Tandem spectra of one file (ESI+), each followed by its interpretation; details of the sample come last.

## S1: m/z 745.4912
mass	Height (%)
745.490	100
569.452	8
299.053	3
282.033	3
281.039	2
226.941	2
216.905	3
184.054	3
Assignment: Tentative composition C41H70NaO10+. Retention time: 458 s.
Chance of each structure for C41H70O10 [M+Na]+: 35-O-alpha-altruronopyranosylbacteriohopanetetrol, CC(CCC(O)C(O)C(O)COC1OC(C(=O)O)C(O)C(O)C1O)C1CCC2(C)C1CCC1(C)C2CCC2C3(C)CCCC(C)(C)C3CCC21C 0.16 | none of these 0.84
Peak formulas, by exact mass: 745.490 C41H70NaO10+ (precursor) | 569.452 C35H62NaO4+ (C6H8O6 lost)

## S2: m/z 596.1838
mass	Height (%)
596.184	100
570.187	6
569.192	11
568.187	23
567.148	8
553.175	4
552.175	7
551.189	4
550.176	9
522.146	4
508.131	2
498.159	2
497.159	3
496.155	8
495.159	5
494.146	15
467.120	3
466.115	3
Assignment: Precursor loses CO to 568.187, HNCO to 553.175, CH2O2 to 550.176. Retention time: 448 s.

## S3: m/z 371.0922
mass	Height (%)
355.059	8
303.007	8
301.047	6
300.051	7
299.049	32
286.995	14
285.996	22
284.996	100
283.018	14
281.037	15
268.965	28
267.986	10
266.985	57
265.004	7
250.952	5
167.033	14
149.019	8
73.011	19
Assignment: Likely iron adduct ion: FeC14H23N2O6+. A better scan would help confirm this. Retention time: 468 s.

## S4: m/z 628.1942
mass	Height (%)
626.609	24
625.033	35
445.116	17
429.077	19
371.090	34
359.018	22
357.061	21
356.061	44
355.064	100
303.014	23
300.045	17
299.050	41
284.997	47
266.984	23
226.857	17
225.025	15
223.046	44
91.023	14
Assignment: Tentative composition C27H34NO16+. This ion alone may not settle the call. Retention time: 472 s.
Peak formulas, by exact mass: 357.061 C18H13O8+ | 356.061 C14H14NO10+ | 355.064 C15H15O10+ | 266.984 C3H7O14+ | 225.025 C6H9O9+ | 223.046 C7H11O8+

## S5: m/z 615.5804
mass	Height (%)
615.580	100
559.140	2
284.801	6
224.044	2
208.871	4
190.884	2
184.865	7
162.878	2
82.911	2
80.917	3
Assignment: Reads as inorganic or metal-containing ion. A better scan would help confirm this. Retention time: 548 s.

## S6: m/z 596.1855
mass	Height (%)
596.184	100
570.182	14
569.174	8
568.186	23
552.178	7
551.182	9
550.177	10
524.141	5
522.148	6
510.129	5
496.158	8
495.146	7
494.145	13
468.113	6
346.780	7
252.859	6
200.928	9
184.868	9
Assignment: Precursor loses CO to 568.186, CH2O2 to 550.177. Retention time: 451 s.

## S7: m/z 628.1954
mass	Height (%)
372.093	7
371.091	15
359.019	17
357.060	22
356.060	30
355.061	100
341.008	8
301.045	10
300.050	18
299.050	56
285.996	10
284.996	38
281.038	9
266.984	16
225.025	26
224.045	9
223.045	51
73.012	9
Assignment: Tentative composition C27H34NO16+. This ion alone may not settle the call. Retention time: 470 s.
Peak formulas, by exact mass: 357.060 C18H13O8+ | 356.060 C14H14NO10+ | 266.984 C3H7O14+ | 225.025 C6H9O9+ | 223.045 C7H11O8+

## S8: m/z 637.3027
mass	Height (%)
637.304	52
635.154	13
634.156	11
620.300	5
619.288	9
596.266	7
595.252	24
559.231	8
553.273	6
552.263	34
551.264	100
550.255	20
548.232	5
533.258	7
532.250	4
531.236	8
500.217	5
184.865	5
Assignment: Precursor loses C3H6 to 595.252. Ranked ion formulas (unconfirmed): C31H45N2O12+ (82% of fragment height). Retention time: 440 s.

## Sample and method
Source: Rivulariaceae (cyanobacteria)
Instrument: maXis
Sample: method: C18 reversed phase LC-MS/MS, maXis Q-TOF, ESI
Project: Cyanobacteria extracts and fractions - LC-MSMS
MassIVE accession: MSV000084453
